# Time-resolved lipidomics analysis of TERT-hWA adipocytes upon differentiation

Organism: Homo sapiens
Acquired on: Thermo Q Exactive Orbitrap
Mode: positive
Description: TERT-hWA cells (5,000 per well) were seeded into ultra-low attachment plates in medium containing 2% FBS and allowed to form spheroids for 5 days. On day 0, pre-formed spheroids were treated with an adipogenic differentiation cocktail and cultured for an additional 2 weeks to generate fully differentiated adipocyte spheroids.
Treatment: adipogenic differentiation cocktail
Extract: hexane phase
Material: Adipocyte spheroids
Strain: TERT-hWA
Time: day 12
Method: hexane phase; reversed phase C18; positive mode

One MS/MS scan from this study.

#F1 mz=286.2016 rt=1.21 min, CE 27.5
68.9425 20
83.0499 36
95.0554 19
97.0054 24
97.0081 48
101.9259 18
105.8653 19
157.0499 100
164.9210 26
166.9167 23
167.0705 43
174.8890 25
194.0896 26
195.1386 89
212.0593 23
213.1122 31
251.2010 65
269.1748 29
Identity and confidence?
Ion formula probably C15H28NO4+. Some main peaks are unassigned, so the spectrum may be mixed. The spectrum may be mixed.
